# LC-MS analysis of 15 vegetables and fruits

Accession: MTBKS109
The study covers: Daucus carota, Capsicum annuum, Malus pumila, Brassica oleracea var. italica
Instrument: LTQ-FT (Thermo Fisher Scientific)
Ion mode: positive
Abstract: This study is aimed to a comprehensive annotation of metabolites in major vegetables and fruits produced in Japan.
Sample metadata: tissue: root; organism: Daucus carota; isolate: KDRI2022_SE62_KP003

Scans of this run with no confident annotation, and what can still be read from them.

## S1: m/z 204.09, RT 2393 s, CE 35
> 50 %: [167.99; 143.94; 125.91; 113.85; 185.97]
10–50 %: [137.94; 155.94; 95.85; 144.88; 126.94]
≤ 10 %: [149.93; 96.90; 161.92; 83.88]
Tentative composition C8H14NO5+. This spectrum alone may not be enough to confirm it.

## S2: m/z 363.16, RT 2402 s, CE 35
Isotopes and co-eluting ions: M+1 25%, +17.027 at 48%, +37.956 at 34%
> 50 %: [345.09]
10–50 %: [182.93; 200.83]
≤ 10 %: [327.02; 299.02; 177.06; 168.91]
Tentative composition C16H27O9+. This spectrum alone may not be enough to confirm it.

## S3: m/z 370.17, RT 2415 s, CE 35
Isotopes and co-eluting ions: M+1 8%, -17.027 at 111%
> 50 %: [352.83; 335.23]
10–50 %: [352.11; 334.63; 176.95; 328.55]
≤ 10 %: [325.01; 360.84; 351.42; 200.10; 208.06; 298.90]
Tentative composition C14H28NO10+. This spectrum alone may not be enough to confirm it.

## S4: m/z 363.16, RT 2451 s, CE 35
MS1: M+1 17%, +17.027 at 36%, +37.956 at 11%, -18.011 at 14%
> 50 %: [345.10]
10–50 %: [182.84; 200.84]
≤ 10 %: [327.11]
Tentative composition C16H27O9+. This spectrum alone may not be enough to confirm it.

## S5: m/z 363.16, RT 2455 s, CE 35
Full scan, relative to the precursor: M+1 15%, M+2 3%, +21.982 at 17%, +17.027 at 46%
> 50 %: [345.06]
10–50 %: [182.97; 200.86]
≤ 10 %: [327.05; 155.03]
Tentative composition C16H27O9+. This spectrum alone may not be enough to confirm it.

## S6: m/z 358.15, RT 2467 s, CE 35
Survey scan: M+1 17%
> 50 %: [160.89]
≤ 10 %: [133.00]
Tentative composition C16H24NO8+. This spectrum alone may not be enough to confirm it.

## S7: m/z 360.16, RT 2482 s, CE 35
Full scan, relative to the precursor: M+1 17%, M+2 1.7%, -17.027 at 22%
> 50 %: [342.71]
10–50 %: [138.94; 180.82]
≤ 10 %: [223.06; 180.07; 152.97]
Tentative composition C16H26NO8+. This spectrum alone may not be enough to confirm it.

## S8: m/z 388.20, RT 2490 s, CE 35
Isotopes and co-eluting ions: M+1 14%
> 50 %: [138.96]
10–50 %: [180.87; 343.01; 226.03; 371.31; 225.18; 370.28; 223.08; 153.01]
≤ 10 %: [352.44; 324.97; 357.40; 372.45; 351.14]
Tentative composition C18H30NO8+. This spectrum alone may not be enough to confirm it.

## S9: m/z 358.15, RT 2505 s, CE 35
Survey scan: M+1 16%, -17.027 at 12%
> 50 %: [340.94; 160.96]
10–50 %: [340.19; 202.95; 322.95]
Tentative composition C16H24NO8+. This spectrum alone may not be enough to confirm it.

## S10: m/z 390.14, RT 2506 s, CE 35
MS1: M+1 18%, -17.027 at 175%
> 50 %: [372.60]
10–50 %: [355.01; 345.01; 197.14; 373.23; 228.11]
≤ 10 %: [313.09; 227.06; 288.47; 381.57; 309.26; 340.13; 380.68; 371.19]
Tentative composition C16H24NO10+. This spectrum alone may not be enough to confirm it.

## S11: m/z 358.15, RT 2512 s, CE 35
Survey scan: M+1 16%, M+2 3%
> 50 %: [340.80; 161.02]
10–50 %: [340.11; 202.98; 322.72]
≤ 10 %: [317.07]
Tentative composition C16H24NO8+. This spectrum alone may not be enough to confirm it.

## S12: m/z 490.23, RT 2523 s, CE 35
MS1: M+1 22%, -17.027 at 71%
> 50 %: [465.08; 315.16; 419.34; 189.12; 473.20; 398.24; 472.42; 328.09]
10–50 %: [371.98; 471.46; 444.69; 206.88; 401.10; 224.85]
Tentative composition C22H36NO11+. This spectrum alone may not be enough to confirm it.

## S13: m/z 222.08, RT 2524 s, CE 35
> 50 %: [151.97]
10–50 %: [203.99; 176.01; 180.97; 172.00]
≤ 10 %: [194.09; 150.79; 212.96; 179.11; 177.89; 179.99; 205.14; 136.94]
Tentative composition C11H12NO4+. This spectrum alone may not be enough to confirm it.

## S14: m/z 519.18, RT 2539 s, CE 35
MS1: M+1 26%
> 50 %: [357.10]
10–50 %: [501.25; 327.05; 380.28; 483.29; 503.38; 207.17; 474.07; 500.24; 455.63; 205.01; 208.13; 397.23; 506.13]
Tentative composition C24H32NaO11+. This spectrum alone may not be enough to confirm it.

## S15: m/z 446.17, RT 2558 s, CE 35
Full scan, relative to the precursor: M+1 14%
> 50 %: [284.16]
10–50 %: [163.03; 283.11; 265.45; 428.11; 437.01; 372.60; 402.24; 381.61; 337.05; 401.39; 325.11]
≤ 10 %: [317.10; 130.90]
Tentative composition C19H28NO11+. This spectrum alone may not be enough to confirm it.

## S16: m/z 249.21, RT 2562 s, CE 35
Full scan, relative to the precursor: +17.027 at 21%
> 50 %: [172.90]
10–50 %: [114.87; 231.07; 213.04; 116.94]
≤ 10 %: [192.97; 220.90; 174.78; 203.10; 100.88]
Tentative composition C13H29O4+. This spectrum alone may not be enough to confirm it.

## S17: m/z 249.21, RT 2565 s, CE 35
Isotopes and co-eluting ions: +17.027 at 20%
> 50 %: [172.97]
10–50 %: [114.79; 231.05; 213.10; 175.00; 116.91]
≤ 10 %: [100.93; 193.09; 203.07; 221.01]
Tentative composition C13H29O4+. This spectrum alone may not be enough to confirm it.

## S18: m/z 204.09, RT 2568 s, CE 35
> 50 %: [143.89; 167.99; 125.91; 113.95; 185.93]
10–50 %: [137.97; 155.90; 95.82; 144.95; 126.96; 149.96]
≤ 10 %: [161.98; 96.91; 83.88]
Tentative composition C8H14NO5+. This spectrum alone may not be enough to confirm it.

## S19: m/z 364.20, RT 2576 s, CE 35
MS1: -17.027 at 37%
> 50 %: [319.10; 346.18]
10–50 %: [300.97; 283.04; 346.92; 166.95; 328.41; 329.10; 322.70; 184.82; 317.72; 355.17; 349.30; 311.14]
Tentative composition C16H30NO8+. This spectrum alone may not be enough to confirm it.

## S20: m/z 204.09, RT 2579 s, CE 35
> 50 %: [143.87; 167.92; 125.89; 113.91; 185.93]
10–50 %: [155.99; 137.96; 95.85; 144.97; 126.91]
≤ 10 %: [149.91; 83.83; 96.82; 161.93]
Tentative composition C8H14NO5+. This spectrum alone may not be enough to confirm it.

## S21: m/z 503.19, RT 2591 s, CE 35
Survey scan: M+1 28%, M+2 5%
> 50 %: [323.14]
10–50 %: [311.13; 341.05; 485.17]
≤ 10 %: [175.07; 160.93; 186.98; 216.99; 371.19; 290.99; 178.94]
Tentative composition C26H31O10+. This spectrum alone may not be enough to confirm it.
Possible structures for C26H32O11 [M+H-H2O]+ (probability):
  Dehydrodiconiferyl alcohol 4-O-beta-D-glucopyranoside, COc1cc(C2Oc3c(OC)cc(C=CCO)cc3C2CO)ccc1OC1OC(CO)C(O)C(O)C1O 0.26
  COc1cc(C2Oc3c(OC)cc(C=CCO)cc3C2COC2OC(CO)C(O)C(O)C2O)ccc1O 0.04
  COc1cc(C2Oc3c(OC)cc(C=CCOC4OC(CO)C(O)C(O)C4O)cc3C2CO)ccc1O 0.03
  COc1cc(C2Oc3c(ccc(C=CCO)c3OC)C2COC2OC(CO)C(O)C(O)C2O)ccc1O 0.03
  something else 0.64

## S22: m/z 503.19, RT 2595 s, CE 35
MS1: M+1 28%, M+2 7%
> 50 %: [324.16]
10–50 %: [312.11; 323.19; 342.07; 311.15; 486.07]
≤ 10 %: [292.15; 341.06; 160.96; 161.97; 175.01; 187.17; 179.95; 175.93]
Tentative composition C26H31O10+. This spectrum alone may not be enough to confirm it.

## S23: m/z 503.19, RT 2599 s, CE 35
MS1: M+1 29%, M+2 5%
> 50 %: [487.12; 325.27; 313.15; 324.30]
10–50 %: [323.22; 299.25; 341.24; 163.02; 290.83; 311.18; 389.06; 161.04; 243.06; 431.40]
Tentative composition C26H31O10+. This spectrum alone may not be enough to confirm it.

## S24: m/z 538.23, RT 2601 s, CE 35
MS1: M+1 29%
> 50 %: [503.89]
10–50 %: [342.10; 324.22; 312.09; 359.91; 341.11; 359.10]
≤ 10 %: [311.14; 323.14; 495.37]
Tentative composition C26H36NO11+. This spectrum alone may not be enough to confirm it.

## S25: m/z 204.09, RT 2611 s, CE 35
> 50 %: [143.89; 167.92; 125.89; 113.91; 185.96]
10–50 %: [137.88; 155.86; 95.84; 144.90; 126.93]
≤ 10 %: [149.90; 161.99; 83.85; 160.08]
Tentative composition C8H14NO5+. This spectrum alone may not be enough to confirm it.

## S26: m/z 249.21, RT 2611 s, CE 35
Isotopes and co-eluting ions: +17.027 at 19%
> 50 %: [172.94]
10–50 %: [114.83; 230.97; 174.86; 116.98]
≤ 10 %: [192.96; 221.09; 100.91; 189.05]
Tentative composition C13H29O4+. This spectrum alone may not be enough to confirm it.

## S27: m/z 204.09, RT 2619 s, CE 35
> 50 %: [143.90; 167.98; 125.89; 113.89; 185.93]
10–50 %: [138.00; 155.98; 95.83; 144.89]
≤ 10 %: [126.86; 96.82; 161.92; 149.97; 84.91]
Tentative composition C8H14NO5+. This spectrum alone may not be enough to confirm it.

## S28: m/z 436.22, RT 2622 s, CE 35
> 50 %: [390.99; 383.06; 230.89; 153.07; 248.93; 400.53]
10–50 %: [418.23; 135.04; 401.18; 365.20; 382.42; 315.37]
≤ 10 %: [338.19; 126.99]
Tentative composition C19H34NO10+. This spectrum alone may not be enough to confirm it.

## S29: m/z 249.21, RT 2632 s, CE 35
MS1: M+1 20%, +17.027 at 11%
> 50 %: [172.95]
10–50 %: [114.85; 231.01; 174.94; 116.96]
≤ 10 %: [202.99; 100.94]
Tentative composition C13H29O4+. This spectrum alone may not be enough to confirm it.
